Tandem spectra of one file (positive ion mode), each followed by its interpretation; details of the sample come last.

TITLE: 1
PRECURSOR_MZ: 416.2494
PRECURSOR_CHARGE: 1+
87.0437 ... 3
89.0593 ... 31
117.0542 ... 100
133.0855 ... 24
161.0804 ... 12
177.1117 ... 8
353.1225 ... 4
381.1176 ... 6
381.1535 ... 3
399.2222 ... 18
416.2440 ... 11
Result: [M+NH4]+ of C17H34O10; a weak lead is COC(=O)COCCOCCOCCOCCOCCOCCOCCO or something close to it. It comes off at 241 s.
Ranked candidates for C17H34O10 [M+NH4]+: 0.38 COC(=O)COCCOCCOCCOCCOCCOCCOCCO; 0.62 something else
Peak assignments: 89.0593 C4H9O2+; 117.0542 C5H9O3+; 133.0855 C6H13O3+; 161.0804 C7H13O4+; 177.1117 C8H17O4+; 399.2222 C17H35O10+ loss of NH3; 416.2440 precursor

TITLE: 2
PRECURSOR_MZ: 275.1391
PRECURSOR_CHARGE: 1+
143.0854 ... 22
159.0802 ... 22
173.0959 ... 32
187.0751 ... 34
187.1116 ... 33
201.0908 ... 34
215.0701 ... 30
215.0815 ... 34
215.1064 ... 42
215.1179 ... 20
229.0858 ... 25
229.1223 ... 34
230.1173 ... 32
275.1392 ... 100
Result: Ion formula C15H19N2O3+; adduct and structure open. A better scan would help confirm this. It comes off at 242 s.
Peak assignments: 143.0854 C11H11+ loss of C4H8N2O3; 159.0802 C11H11O+ loss of C4H8N2O2; 173.0959 C12H13O+ loss of C3H6N2O2; 187.0751 C12H11O2+ loss of C3H8N2O; 187.1116 C13H15O+ loss of C2H4N2O2; 201.0908 C13H13O2+ loss of C2H6N2O; 215.0701 C13H11O3+ loss of C2H8N2; 215.0815 C12H11N2O2+ loss of C3H8O; 215.1064 C14H15O2+ loss of CH4N2O; 215.1179 C13H15N2O+ loss of C2H4O2; 229.0858 C14H13O3+ loss of CH6N2; 230.1173 C14H16NO2+ loss of CH3NO; 275.1392 precursor

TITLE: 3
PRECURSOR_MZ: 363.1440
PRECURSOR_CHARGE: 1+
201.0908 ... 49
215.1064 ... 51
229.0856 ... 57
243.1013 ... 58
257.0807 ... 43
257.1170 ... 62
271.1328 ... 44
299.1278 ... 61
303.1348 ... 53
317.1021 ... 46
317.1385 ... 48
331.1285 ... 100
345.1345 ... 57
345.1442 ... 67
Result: Likely formula C19H22O7 ([M+H]+, ion C19H23O7+). It comes off at 244 s.
Peak assignments: 201.0908 C13H13O2+ loss of C6H10O5; 215.1064 C14H15O2+ loss of C5H8O5; 229.0856 C14H13O3+ loss of C5H10O4; 243.1013 C15H15O3+ loss of C4H8O4; 257.0807 C15H13O4+ loss of C4H10O3; 257.1170 C16H17O3+ loss of C3H6O4; 271.1328 C17H19O3+ loss of C2H4O4; 299.1278 C18H19O4+ loss of CH2O2 + H2O; 317.1021 C17H17O6+ loss of C2H6O; 317.1385 C18H21O5+ loss of CH2O2

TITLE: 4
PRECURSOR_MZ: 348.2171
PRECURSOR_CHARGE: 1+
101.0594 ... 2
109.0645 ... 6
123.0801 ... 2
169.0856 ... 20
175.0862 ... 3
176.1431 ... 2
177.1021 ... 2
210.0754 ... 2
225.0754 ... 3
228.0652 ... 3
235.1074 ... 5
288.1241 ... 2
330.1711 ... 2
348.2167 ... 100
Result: Ion formula probably C20H30NO4+. It comes off at 244 s.
Peak assignments: 101.0594 C5H9O2+; 109.0645 C7H9O+; 123.0801 C8H11O+; 169.0856 C9H13O3+ loss of C11H17NO; 176.1431 C12H18N+ loss of C8H12O4; 210.0754 C10H12NO4+ loss of C10H18; 348.2167 precursor

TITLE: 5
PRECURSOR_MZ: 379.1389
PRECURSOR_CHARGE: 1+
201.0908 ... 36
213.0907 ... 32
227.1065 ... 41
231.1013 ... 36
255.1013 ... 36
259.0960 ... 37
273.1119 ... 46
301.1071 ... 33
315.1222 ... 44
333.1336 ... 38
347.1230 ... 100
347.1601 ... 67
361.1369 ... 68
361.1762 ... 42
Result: Neutral losses: CH2O2 to 333.1336, CH2O2 + H2O to 315.1222. No confident formula. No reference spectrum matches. It comes off at 244 s.

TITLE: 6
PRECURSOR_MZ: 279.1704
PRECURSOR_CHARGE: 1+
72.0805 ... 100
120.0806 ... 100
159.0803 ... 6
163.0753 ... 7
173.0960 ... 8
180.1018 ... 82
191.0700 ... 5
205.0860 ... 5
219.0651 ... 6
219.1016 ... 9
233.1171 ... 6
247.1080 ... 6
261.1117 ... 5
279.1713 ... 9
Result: [M+H]+ of C15H22N2O3; a weak lead is COC(=O)C(Cc1ccccc1)NC(=O)C(N)C(C)C or something close to it. Class: Carboxylic acids and derivatives. It comes off at 245 s.
Ranked candidates for C15H22N2O3 [M+H]+: 0.55 COC(=O)C(Cc1ccccc1)NC(=O)C(N)C(C)C; 0.08 methyl 2-(2-aminopentanoylamino)-3-phenylpropanoate, CCCC(N)C(=O)NC(Cc1ccccc1)C(=O)OC; 0.37 something else
Peak assignments: 72.0805 C4H10N+; 120.0806 C8H10N+ loss of C7H13NO3; 159.0803 C11H11O+ loss of C4H12N2O2; 163.0753 C10H11O2+ loss of C5H12N2O; 173.0960 C12H13O+ loss of C3H10N2O2; 180.1018 C10H14NO2+ loss of C5H9NO; 191.0700 C11H11O3+ loss of C4H12N2; 205.0860 C12H13O3+ loss of C3H10N2; 219.1016 C13H15O3+ loss of C2H8N2; 233.1171 C14H17O3+ loss of CH6N2; 279.1713 precursor

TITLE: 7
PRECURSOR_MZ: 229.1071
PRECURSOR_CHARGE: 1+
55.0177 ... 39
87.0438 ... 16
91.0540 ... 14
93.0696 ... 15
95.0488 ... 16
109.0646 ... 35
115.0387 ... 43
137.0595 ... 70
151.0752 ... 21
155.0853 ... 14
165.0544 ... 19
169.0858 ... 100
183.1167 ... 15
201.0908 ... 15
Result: Likely formula C11H16O5 ([M+H]+, ion C11H17O5+). It comes off at 245 s.
Peak assignments: 55.0177 C3H3O+ loss of C8H14O4; 87.0438 C4H7O2+ loss of C7H10O3; 91.0540 C7H7+ loss of C4H10O5; 93.0696 C7H9+ loss of C4H8O5; 95.0488 C6H7O+ loss of C5H10O4; 109.0646 C7H9O+ loss of C4H8O4; 115.0387 C5H7O3+ loss of C6H10O2; 137.0595 C8H9O2+ loss of C3H8O3; 151.0752 C9H11O2+ loss of C2H6O3; 165.0544 C9H9O3+ loss of C2H8O2; 169.0858 C9H13O3+ loss of C2H4O2

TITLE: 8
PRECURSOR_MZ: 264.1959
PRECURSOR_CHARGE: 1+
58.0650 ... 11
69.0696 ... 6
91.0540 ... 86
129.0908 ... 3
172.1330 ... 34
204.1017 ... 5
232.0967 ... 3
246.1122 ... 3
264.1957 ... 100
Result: Likely formula C16H26NO2 ([M]+, ion C16H26NO2+). It comes off at 247 s.
Ranked candidates: 0.21 COC(=O)CCCCC[N+](C)(C)Cc1ccccc1 as [M]+ (in silico); 0.09 methyl 6-[benzyl(ethyl)amino]hexanoate, CCN(CCCCCC(=O)OC)Cc1ccccc1 as [M+H]+; 0.70 something else
Peak assignments: 58.0650 C3H8N+; 69.0696 C5H9+ loss of C11H17NO2; 91.0540 C7H7+ loss of C9H19NO2; 172.1330 C9H18NO2+ loss of C7H8; 264.1957 precursor

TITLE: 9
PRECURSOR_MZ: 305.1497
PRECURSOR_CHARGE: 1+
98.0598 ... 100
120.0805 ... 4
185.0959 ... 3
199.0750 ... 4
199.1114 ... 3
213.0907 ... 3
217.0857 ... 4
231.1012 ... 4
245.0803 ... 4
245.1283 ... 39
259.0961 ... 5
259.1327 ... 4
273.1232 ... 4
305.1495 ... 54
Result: Likely formula C16H20N2O4 ([M+H]+, ion C16H21N2O4+). It comes off at 248 s.
Ranked candidates: 0.08 CNC(CCC(=O)O)C(=O)NC(Cc1ccccc1)C(=O)OC as [M+H-H2O]+; 0.03 COC(=O)C(Cc1ccccc1)NC(=O)C1CCC(=O)N1C as [M+H]+ (in silico); 0.89 something else
Peak assignments: 98.0598 C5H8NO+; 120.0805 C8H10N+ loss of C8H11NO4; 245.1283 C14H17N2O2+ loss of C2H4O2; 259.0961 C15H15O4+ loss of CH6N2; 273.1232 C15H17N2O3+ loss of CH4O; 305.1495 precursor

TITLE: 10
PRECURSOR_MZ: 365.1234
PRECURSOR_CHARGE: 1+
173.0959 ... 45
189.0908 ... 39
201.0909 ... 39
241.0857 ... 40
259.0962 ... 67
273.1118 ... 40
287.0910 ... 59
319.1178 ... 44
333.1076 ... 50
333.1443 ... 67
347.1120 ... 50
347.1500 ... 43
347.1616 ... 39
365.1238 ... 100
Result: Probably not a sample metabolite as such: calcium adduct ion, CaC16H25N2O3S+. It comes off at 251 s.

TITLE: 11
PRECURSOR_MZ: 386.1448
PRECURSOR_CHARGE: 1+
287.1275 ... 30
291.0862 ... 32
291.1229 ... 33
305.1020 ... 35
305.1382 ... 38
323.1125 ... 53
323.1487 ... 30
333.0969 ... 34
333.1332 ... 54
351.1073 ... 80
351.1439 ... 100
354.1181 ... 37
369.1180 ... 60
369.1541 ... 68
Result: Ion formula C17H24NO9+; adduct and structure open. It comes off at 253 s.
Peak assignments: 291.0862 C15H15O6+ loss of C2H9NO3; 291.1229 C16H19O5+ loss of CH5NO4; 305.1020 C16H17O6+ loss of CH7NO3; 323.1125 C16H19O7+ loss of CH5NO2; 333.0969 C17H17O7+ loss of 2 H2O + NH3; 351.1073 C17H19O8+ loss of H2O + NH3; 354.1181 C16H20NO8+ loss of CH4O; 369.1180 C17H21O9+ loss of NH3

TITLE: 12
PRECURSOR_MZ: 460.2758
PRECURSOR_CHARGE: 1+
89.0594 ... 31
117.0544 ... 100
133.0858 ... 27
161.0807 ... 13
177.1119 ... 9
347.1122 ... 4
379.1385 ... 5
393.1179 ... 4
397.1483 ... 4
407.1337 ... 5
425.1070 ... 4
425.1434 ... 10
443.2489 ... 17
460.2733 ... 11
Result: Likely COC(=O)COCCOCCOCCOCCOCCOCCOCCOCCO (C19H38O11, [M+NH4]+). Class: Carboxylic acids and derivatives. It comes off at 254 s.
Ranked candidates for C19H38O11 [M+NH4]+: 0.71 COC(=O)COCCOCCOCCOCCOCCOCCOCCOCCO; 0.05 O=C(O)CCOCCOCCOCCOCCOCCOCCOCCOCCO; 0.24 something else
Peak assignments: 89.0594 C4H9O2+ (*CCOCCO); 117.0544 C5H9O3+; 133.0858 C6H13O3+ (*CCOCCOCCO); 161.0807 C7H13O4+; 177.1119 C8H17O4+ (*CCOCCOCCOCCO); 443.2489 C19H39O11+ loss of NH3; 460.2733 precursor

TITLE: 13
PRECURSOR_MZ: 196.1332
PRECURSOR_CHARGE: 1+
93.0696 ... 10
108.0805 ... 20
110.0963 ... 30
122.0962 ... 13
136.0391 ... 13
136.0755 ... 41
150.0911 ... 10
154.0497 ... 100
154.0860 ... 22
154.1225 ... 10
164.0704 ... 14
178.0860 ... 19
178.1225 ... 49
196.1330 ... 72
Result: Ion formula C11H18NO2+; adduct and structure open. It comes off at 255 s.
Peak assignments: 93.0696 C7H9+ loss of C4H9NO2; 108.0805 C7H10N+ loss of C4H8O2; 110.0963 C7H12N+ loss of C4H6O2; 122.0962 C8H12N+ loss of C3H6O2; 136.0755 C8H10NO+ loss of C3H8O; 150.0911 C9H12NO+ loss of C2H6O; 154.0860 C8H12NO2+ loss of C3H6; 154.1225 C9H16NO+ loss of C2H2O; 178.1225 C11H16NO+ loss of H2O; 196.1330 precursor

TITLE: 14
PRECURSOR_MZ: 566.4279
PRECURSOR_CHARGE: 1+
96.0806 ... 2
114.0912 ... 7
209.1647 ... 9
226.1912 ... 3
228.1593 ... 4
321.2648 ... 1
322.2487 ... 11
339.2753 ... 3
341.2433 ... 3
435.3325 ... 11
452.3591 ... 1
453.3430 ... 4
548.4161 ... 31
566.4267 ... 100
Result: Tentatively O=C1CCCCCNC(=O)CCCCCNC(=O)CCCCCNC(=O)CCCCCNC(=O)CCCCCN1 (C30H55N5O5, [M+H]+). It comes off at 256 s.
Ranked candidates for C30H55N5O5 [M+H]+: 0.58 O=C1CCCCCNC(=O)CCCCCNC(=O)CCCCCNC(=O)CCCCCNC(=O)CCCCCN1; 0.42 something else
Peak assignments: 96.0806 C6H10N+; 114.0912 C6H12NO+; 209.1647 C12H21N2O+; 226.1912 C12H24N3O+; 228.1593 C12H22NO3+; 322.2487 C18H32N3O2+; 339.2753 C18H35N4O2+; 341.2433 C18H33N2O4+; 435.3325 C24H43N4O3+ loss of C6H13NO2; 452.3591 C24H46N5O3+ loss of C6H10O2; 453.3430 C24H45N4O4+ loss of C6H11NO; 548.4161 C30H54N5O4+ loss of H2O; 566.4267 precursor

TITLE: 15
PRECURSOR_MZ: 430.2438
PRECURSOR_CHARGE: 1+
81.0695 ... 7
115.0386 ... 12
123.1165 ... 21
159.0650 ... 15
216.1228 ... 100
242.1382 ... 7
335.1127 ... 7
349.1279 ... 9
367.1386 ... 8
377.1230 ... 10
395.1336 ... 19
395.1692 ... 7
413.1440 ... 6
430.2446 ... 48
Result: [M+H]+ of C21H35NO8; a weak lead is COC(=O)CCC(=O)OCCN1C(C)(C)CC(OC(=O)CCC(=O)OC)CC1(C)C or something close to it. Class: Carboxylic acids and derivatives. It comes off at 256 s.
Ranked candidates for C21H35NO8 [M+H]+: 0.27 COC(=O)CCC(=O)OCCN1C(C)(C)CC(OC(=O)CCC(=O)OC)CC1(C)C; 0.03 CC1(C)CC(OC(=O)CCCC(=O)O)CC(C)(C)N1CCOC(=O)CCCC(=O)O (in silico); 0.70 something else
Peak assignments: 81.0695 C6H9+; 115.0386 C5H7O3+; 123.1165 C9H15+; 159.0650 C7H11O4+; 216.1228 C10H18NO4+; 242.1382 C12H20NO4+ loss of C9H16O4; 430.2446 precursor

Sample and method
Mass spectrometer: Orbitrap Fusion Lumos
This injection: material: marine dissolved organic matter; method: positive mode, MS2, Orbitrap Fusion Lumos
Study: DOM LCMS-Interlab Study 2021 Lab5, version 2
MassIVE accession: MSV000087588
